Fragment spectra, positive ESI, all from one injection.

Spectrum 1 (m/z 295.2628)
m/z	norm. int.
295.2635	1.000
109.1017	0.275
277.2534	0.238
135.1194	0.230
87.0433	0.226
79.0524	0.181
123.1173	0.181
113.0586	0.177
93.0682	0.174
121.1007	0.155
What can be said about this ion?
Ion formula C19H35O2+; adduct and structure open. Eluted at 5.6 min.

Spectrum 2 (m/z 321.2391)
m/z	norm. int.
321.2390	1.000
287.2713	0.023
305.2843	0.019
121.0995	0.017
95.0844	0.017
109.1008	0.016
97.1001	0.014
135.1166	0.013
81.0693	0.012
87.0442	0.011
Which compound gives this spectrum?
Tentative composition C18H34NaO3+. Estimated probability 0.60. Eluted at 5.7 min.
Annotated peaks: m/z 81.0693 C6H9+; m/z 87.0442 C4H7O2+; m/z 95.0844 C7H11+; m/z 97.1001 C7H13+; m/z 109.1008 C8H13+; m/z 135.1166 C10H15+ (loss of C8H19NaO3); m/z 321.2390 precursor

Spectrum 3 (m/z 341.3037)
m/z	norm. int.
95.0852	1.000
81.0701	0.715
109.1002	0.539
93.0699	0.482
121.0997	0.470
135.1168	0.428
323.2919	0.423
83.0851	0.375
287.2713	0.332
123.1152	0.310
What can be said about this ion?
Tentatively 1,2-dihydroxyhenicos-12-en-4-one, CCCCCCCCC=CCCCCCCCC(=O)CC(O)CO or a related isomer (C21H40O3, [M+H]+). Estimated probability 0.51. Eluted at 5.7 min.
Chance of each structure: 1,2-dihydroxyhenicos-12-en-4-one, CCCCCCCCC=CCCCCCCCC(=O)CC(O)CO as [M+H]+, p=0.51; henicosa-12,15-diene-1,2,3-triol, CCCCCC=CCC=CCCCCCCCCC(O)C(O)CO as [M+H]+, p=0.05; henicos-12-ene-1,2,3,15-tetrol, CCCCCCC(O)CC=CCCCCCCCCC(O)C(O)CO as [M+H-H2O]+, p=0.03; other, p=0.41
Annotated peaks: m/z 81.0701 C6H9+; m/z 83.0851 C6H11+; m/z 93.0699 C7H9+; m/z 95.0852 C7H11+; m/z 109.1002 C8H13+; m/z 135.1168 C10H15+; m/z 287.2713 C21H35+ (loss of 3 H2O); m/z 323.2919 C21H39O2+ (loss of H2O)

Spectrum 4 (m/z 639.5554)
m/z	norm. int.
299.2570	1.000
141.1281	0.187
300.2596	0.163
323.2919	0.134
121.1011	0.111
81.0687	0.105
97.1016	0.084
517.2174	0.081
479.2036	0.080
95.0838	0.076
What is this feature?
Candidate ion formulas, none certain: C39H75O6+, score 0.68. If right, neutral C39H74O6, [M+H]+. If C39H75O6+: peaks explained: 323.2919 C21H39O2+, 299.2570 C18H35O3+, 141.1281 C9H17O+, 121.1011 C9H13+, 97.1016 C7H13+, 81.0687 C6H9+. Eluted at 5.7 min.

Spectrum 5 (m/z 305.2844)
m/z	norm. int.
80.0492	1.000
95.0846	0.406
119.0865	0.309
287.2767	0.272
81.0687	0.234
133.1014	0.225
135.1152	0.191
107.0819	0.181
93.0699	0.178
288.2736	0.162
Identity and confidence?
Tentative composition C21H37O+. Eluted at 5.7 min.

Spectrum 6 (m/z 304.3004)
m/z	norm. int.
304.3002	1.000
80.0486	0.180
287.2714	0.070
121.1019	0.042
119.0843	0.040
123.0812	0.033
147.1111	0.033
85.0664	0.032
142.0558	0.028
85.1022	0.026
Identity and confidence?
Tentatively Cetylpyridinium, CCCCCCCCCCCCCCCC[n+]1ccccc1 or a related isomer (C21H38N, [M]+). Estimated probability 0.58. Eluted at 5.7 min.
Chance of each structure for C21H38N [M]+: Cetylpyridinium, CCCCCCCCCCCCCCCC[n+]1ccccc1, p=0.58; 1-hexadecan-7-ylpyridin-1-ium, CCCCCCCCCC(CCCCCC)[n+]1ccccc1, p=0.05; 1-hexadecan-5-ylpyridin-1-ium, CCCCCCCCCCCC(CCCC)[n+]1ccccc1, p=0.04; 1-hexadecan-8-ylpyridin-1-ium, CCCCCCCCC(CCCCCCC)[n+]1ccccc1, p=0.04; 1-hexadecan-2-ylpyridin-1-ium, CCCCCCCCCCCCCCC(C)[n+]1ccccc1, p=0.03; other, p=0.26
Annotated peaks: m/z 80.0486 C5H6N+; m/z 119.0843 C9H11+ (loss of C12H27N); m/z 121.1019 C9H13+ (loss of C12H25N); m/z 287.2714 C21H35+ (loss of NH3); m/z 304.3002 precursor

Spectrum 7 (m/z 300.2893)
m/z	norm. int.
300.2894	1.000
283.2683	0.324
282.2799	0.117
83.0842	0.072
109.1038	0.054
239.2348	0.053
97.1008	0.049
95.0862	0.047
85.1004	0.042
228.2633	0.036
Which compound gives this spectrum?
Ion formula C18H38NO2+; adduct and structure open. Eluted at 5.8 min.

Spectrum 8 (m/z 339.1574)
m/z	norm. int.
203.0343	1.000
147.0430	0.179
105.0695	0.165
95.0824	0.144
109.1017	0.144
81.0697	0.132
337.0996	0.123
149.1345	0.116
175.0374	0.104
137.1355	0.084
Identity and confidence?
Likely formula C21H22O4 ([M+H]+, ion C21H23O4+). Estimated probability 0.86. Eluted at 5.8 min.
Chance of each structure for C21H22O4 [M+H]+: C=CC(C)(CCC=C(C)C)Oc1c2ccoc2cc2oc(=O)ccc12, p=0.08; CC(C)=CCCC(C)=CCOc1cc(=O)oc2cc3occc3cc12, p=0.07; Bergamottin, CC(C)=CCCC(C)=CCOc1c2ccoc2cc2oc(=O)ccc12, p=0.07; 8-geranyloxypsoralen, CC(C)=CCCC(C)=CCOc1c2occc2cc2ccc(=O)oc12, p=0.06; other, p=0.72
Annotated peaks: m/z 81.0697 C6H9+; m/z 105.0695 C8H9+; m/z 109.1017 C8H13+; m/z 147.0430 C9H7O2+ (loss of C12H16O2); m/z 175.0374 C10H7O3+ (loss of C11H16O); m/z 203.0343 C11H7O4+ (loss of C10H16)

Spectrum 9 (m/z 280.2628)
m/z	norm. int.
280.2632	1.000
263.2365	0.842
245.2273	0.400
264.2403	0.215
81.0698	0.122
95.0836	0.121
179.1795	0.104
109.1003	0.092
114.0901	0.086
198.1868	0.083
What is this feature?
Tentatively the lipid FA 18:2 amide (C18H33NO, [M+H]+). Estimated probability 0.69. Eluted at 5.8 min.
Annotated peaks: m/z 81.0698 C6H9+ (loss of C12H25NO); m/z 109.1003 C8H13+ (loss of C10H21NO); m/z 114.0901 C6H12NO+ (loss of C12H22); m/z 179.1795 C13H23+ (loss of C5H11NO); m/z 245.2273 C18H29+ (loss of H2O + NH3); m/z 263.2365 C18H31O+ (loss of NH3); m/z 280.2632 precursor

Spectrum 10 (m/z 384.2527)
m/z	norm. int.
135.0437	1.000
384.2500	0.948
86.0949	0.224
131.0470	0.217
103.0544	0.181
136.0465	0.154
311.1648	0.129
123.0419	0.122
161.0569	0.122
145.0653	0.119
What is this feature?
Ion formula C24H34NO3+; adduct and structure open. A better scan would help confirm this. Estimated probability 0.97. Eluted at 5.8 min.
Annotated peaks: m/z 103.0544 C8H7+; m/z 135.0437 C8H7O2+; m/z 145.0653 C10H9O+; m/z 311.1648 C20H23O3+ (loss of C4H11N); m/z 384.2500 precursor

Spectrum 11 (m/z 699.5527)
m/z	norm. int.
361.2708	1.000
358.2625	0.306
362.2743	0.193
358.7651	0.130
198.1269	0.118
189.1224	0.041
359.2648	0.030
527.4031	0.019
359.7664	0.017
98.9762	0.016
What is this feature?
Tentative composition C42H76NaO6+. Estimated probability 0.58. Eluted at 5.9 min.

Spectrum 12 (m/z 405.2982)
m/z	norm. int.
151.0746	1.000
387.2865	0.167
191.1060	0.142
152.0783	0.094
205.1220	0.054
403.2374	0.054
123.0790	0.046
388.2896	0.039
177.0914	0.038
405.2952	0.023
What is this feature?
[M+H]+ of C25H40O4; probably 11'-Carboxy-gamma-chromanol, Cc1c(O)cc2c(c1C)OC(C)(CCCC(C)CCCC(C)CCC(=O)O)CC2 or a near isomer. Estimated probability 0.71. Eluted at 5.9 min.
Chance of each structure for C25H40O4 [M+H]+: 11'-Carboxy-gamma-chromanol, Cc1c(O)cc2c(c1C)OC(C)(CCCC(C)CCCC(C)CCC(=O)O)CC2, p=0.71; other, p=0.29
Annotated peaks: m/z 151.0746 C9H11O2+; m/z 191.1060 C12H15O2+; m/z 205.1220 C13H17O2+; m/z 387.2865 C25H39O3+ (loss of H2O); m/z 405.2952 precursor

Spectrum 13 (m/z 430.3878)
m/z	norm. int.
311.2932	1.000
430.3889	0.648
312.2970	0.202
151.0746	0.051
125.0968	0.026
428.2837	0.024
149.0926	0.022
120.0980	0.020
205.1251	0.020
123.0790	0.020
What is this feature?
Tentatively bis(2-hydroxyethyl)-methyl-(2-octadecanoyloxyethyl)azanium, CCCCCCCCCCCCCCCCCC(=O)OCC[N+](C)(CCO)CCO or a related isomer (C25H52NO4, [M]+). Estimated probability 0.59. Eluted at 5.9 min.
Chance of each structure: bis(2-hydroxyethyl)-methyl-(2-octadecanoyloxyethyl)azanium, CCCCCCCCCCCCCCCCCC(=O)OCC[N+](C)(CCO)CCO as [M]+, p=0.59; 2-(2-prop-2-enoxyethoxy)ethyl octadecanoate, C=CCOCCOCCOC(=O)CCCCCCCCCCCCCCCCC as [M+NH4]+, p=0.04; 2-[2-[2-(methylamino)ethoxy]ethoxy]ethyl octadecanoate, CCCCCCCCCCCCCCCCCC(=O)OCCOCCOCCNC as [M+H]+, p=0.03; other, p=0.34
Annotated peaks: m/z 151.0746 C9H11O2+; m/z 311.2932 C20H39O2+ (loss of C5H13NO2); m/z 430.3889 precursor

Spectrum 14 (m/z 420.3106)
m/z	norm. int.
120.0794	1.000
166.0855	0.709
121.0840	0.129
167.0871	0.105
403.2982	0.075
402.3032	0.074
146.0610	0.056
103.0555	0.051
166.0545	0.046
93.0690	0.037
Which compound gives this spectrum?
Likely formula C25H41NO4 ([M+H]+, ion C25H42NO4+). Likely class: Carboxylic acids and derivatives. A better scan would help confirm this. Estimated probability 0.88. Eluted at 5.9 min.
Chance of each structure for C25H41NO4 [M+H]+: CCCCCCCC(O)CCCCCCCC(=O)NC(Cc1ccccc1)C(=O)O (in silico), p=0.07; 3-hydroxyhexadecanoyl phenylalanine, CCCCCCCCCCCCCC(O)CC(=O)NC(Cc1ccccc1)C(=O)O (in silico), p=0.05; other, p=0.88
Annotated peaks: m/z 120.0794 C8H10N+; m/z 166.0855 C9H12NO2+

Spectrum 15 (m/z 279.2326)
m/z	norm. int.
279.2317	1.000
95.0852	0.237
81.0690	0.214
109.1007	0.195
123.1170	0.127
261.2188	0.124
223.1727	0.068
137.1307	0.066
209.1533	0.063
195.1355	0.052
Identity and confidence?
Ion formula C18H31O2+; adduct and structure open. Estimated probability 1.00. Eluted at 6.0 min.
Annotated peaks: m/z 81.0690 C6H9+ (loss of C12H22O2); m/z 95.0852 C7H11+ (loss of C11H20O2); m/z 109.1007 C8H13+ (loss of C10H18O2); m/z 123.1170 C9H15+ (loss of C9H16O2); m/z 209.1533 C13H21O2+ (loss of C5H10); m/z 279.2317 precursor

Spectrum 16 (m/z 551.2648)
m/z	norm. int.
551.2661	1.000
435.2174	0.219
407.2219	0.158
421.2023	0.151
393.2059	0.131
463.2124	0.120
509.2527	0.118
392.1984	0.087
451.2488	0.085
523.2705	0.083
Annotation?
Neutral losses: CO to 523.2705, C2H2O to 509.2527. Eluted at 6.0 min.

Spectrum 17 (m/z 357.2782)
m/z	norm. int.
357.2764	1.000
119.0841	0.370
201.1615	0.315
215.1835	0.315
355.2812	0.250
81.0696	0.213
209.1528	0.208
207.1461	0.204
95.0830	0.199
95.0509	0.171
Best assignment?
Ion formula C24H37O2+; adduct and structure open. A better scan would help confirm this. Much of the strong signal is not assigned to this ion. Eluted at 6.1 min.

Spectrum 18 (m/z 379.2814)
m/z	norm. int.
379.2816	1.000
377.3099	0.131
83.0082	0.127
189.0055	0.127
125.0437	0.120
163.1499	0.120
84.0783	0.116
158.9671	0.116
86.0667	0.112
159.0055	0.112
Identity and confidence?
Tentative composition C23H39O4+. A better scan would help confirm this. Eluted at 6.3 min.

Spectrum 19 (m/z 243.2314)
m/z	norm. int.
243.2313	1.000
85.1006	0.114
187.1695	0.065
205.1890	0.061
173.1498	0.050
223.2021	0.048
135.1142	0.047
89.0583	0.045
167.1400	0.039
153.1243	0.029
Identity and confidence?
Ion formula C15H31O2+; adduct and structure open. Eluted at 6.3 min.

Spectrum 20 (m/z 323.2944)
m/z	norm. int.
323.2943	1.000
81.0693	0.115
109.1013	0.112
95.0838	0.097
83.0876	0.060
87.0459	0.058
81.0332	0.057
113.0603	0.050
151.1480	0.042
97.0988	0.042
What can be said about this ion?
Ion formula C21H39O2+; adduct and structure open. A better scan would help confirm this. Eluted at 6.4 min.

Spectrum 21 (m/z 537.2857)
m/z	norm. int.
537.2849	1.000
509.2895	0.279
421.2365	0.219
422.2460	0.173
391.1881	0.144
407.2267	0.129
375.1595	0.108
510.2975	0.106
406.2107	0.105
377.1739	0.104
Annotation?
Likely formula C33H36N4O3 ([M+H]+, ion C33H37N4O3+). Estimated probability 0.77. Eluted at 6.4 min.
Annotated peaks: m/z 375.1595 C25H19N4+ (loss of C8H18O3); m/z 377.1739 C25H21N4+ (loss of C8H16O3); m/z 406.2107 C24H28N3O3+ (loss of C9H9N); m/z 421.2365 C28H29N4+ (loss of C5H8O3); m/z 509.2895 C32H37N4O2+ (loss of CO); m/z 537.2849 precursor

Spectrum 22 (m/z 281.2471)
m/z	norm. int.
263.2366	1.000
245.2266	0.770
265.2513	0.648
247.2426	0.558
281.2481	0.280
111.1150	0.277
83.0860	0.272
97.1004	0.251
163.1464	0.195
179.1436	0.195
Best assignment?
Likely the lipid FA 18:2 (C18H32O2, [M+H]+). Estimated probability 0.81. Eluted at 6.5 min.
Annotated peaks: m/z 83.0860 C6H11+ (loss of C12H22O2); m/z 97.1004 C7H13+ (loss of C11H20O2); m/z 179.1436 C12H19O+ (loss of C6H14O); m/z 245.2266 C18H29+ (loss of 2 H2O); m/z 263.2366 C18H31O+ (loss of H2O); m/z 281.2481 precursor

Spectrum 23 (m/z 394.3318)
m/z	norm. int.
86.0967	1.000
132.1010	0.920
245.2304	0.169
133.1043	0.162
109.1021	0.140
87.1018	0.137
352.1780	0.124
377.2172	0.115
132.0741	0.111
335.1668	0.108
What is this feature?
Likely the lipid FA 18:2 amide of leucine (C24H43NO3, [M+H]+). Estimated probability 0.75. Eluted at 6.5 min.
Annotated peaks: m/z 86.0967 C5H12N+; m/z 109.1021 C8H13+; m/z 132.1010 C6H14NO2+

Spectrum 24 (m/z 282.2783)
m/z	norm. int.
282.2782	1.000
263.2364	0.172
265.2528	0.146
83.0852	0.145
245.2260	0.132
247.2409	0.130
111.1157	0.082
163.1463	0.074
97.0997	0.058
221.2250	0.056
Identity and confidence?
Ion formula C18H36NO+; adduct and structure open. Eluted at 6.5 min.

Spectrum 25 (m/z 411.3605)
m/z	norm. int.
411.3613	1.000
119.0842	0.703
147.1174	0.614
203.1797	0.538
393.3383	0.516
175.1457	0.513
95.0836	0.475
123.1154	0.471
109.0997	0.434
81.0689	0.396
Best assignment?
Ion formula C29H47O+; adduct and structure open. Much of the strong signal is not assigned to this ion. Eluted at 6.5 min.

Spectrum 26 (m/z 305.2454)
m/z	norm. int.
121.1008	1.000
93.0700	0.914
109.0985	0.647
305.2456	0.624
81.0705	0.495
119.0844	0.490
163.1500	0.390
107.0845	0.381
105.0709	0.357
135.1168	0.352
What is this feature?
Ion formula C20H33O2+; adduct and structure open. Eluted at 6.5 min.

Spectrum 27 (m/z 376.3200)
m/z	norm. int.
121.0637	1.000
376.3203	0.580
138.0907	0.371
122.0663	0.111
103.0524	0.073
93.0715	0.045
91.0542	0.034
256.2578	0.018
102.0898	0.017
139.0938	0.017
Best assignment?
[M+H]+ of C24H41NO2; probably N-[2-(4-hydroxyphenyl)ethyl]hexadecanamide, CCCCCCCCCCCCCCCC(=O)NCCc1ccc(O)cc1 or a near isomer. Estimated probability 0.83. Eluted at 6.5 min.
Chance of each structure for C24H41NO2 [M+H]+: N-[2-(4-hydroxyphenyl)ethyl]hexadecanamide, CCCCCCCCCCCCCCCC(=O)NCCc1ccc(O)cc1, p=0.48; other, p=0.52
Annotated peaks: m/z 121.0637 C8H9O+; m/z 138.0907 C8H12NO+; m/z 376.3203 precursor

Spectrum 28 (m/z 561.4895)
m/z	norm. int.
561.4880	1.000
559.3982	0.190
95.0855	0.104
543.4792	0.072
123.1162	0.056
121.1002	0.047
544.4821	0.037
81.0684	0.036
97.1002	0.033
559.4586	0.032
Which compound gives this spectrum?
Ion formula C36H65O4+; adduct and structure open. A better scan would help confirm this. Estimated probability 0.90. Eluted at 6.5 min.
Annotated peaks: m/z 95.0855 C7H11+; m/z 97.1002 C7H13+; m/z 121.1002 C9H13+; m/z 123.1162 C9H15+; m/z 543.4792 C36H63O3+ (loss of H2O); m/z 544.4821 C36H64O3+•; m/z 561.4880 precursor

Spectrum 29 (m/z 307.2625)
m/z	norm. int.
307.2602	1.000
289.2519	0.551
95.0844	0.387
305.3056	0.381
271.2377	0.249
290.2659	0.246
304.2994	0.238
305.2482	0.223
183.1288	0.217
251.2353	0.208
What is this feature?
Ion formula C20H35O2+; adduct and structure open. Eluted at 6.6 min.

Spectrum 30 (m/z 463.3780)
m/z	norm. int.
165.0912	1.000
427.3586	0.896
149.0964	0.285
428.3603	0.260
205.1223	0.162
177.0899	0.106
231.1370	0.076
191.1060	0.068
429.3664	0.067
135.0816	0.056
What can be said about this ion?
Tentatively Cc1c(C)c2c(c(C)c1O)CCC(C)(CCCC(C)CCCC(C)(O)CCCC(C)(C)O)O2 or a related isomer (C29H50O4, [M+H]+). Estimated probability 0.51. Eluted at 6.7 min.
Chance of each structure for C29H50O4 [M+H]+: Cc1c(C)c2c(c(C)c1O)CCC(C)(CCCC(C)CCCC(C)(O)CCCC(C)(C)O)O2, p=0.37; CC1=C(C)C(=O)C(CCC(C)(O)CCCC(C)CCCC(C)CCCC(C)(C)O)=C(C)C1=O, p=0.10; Cc1c(C)c2c(c(C)c1O)CCC(C)(CCCC(C)CC(O)CC(C)CCCC(C)(C)O)O2, p=0.09; Cc1c(C)c2c(c(C)c1O)CC(O)C(C)(CCCC(C)CCCC(C)CCCC(C)CO)O2 (in silico), p=0.04; other, p=0.40
Annotated peaks: m/z 149.0964 C10H13O+; m/z 165.0912 C10H13O2+; m/z 177.0899 C11H13O2+; m/z 191.1060 C12H15O2+; m/z 205.1223 C13H17O2+; m/z 231.1370 C15H19O2+; m/z 427.3586 C29H47O2+ (loss of 2 H2O)

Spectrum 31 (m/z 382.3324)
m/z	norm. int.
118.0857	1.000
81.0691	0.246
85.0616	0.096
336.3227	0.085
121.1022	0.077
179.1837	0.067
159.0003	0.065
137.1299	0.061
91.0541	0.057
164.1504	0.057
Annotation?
Tentatively the lipid FA 18:1 amide of valine (C23H43NO3, [M+H]+). Estimated probability 0.65. Eluted at 6.7 min.
Annotated peaks: m/z 81.0691 C6H9+; m/z 91.0541 C7H7+; m/z 118.0857 C5H12NO2+

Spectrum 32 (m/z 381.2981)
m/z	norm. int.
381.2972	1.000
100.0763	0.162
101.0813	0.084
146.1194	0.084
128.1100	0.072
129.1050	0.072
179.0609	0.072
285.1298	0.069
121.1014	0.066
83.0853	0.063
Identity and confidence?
Tentative composition C21H42NaO4+. A better scan would help confirm this. Eluted at 6.8 min.

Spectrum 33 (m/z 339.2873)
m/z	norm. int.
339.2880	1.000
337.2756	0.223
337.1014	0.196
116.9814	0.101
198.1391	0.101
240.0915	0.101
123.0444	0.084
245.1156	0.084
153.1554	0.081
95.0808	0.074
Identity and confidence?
Tentative composition C21H39O3+. A better scan would help confirm this. Eluted at 6.8 min.

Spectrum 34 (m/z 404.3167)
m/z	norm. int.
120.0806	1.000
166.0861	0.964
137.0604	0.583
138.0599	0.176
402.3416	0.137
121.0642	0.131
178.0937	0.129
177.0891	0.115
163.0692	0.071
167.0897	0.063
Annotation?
[M+H]+ of C25H41NO3; probably Phe-C16:0, CCCCCCCCCCCCCCCC(=O)NC(Cc1ccccc1)C(=O)O or a near isomer. A better scan would help confirm this. Estimated probability 0.83. Eluted at 6.8 min.
Chance of each structure for C25H41NO3 [M+H]+: Phe-C16:0, CCCCCCCCCCCCCCCC(=O)NC(Cc1ccccc1)C(=O)O, p=0.83; other, p=0.17
Annotated peaks: m/z 120.0806 C8H10N+; m/z 121.0642 C8H9O+; m/z 137.0604 C8H9O2+; m/z 166.0861 C9H12NO2+

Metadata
Source: Homo sapiens
MS platform: maXis
Clinical group: healthy
Method: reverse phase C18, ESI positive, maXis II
Extract: methanol-water (1:1)
Material: feces
Dataset: twin study
MassIVE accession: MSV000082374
